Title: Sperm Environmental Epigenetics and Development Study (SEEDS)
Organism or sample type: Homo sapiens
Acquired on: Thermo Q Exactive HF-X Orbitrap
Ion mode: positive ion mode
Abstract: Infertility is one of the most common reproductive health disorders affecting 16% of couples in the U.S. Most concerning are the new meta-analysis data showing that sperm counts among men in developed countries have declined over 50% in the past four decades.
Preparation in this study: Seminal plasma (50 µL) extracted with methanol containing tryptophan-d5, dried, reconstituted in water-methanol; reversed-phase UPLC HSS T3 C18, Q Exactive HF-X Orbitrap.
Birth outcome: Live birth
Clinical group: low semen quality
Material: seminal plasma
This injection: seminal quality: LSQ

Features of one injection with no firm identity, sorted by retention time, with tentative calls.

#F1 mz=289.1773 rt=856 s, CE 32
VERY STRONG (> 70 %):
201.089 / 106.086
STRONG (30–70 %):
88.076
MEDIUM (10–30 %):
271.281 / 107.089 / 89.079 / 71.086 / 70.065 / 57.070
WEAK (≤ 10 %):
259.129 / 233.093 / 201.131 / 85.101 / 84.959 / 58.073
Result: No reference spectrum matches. Formula: undetermined. Small ions: 106.086 C4H12NO2+, 88.076 C4H10NO+, 85.101 C6H13+, 71.086 C5H11+, 70.065 C4H8N+, 57.070 C4H9+. The spectrum may be mixed.

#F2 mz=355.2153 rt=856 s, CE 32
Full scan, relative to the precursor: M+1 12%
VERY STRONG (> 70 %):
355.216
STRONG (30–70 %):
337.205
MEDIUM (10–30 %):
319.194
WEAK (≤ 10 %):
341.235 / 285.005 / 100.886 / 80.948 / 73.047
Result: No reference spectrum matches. Formula: undetermined. Neutral losses: H2O to 337.205, 2 H2O to 319.194.

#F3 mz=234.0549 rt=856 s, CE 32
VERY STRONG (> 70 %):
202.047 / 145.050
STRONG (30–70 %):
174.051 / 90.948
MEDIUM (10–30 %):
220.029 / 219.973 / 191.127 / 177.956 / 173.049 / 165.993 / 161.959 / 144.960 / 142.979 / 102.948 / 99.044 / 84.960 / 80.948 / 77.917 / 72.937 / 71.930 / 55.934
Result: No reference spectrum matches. Formula: undetermined. Neutral losses: C5H8 to 165.993. Small ions: 145.050 C6H9O4+, 99.044 C5H7O2+.
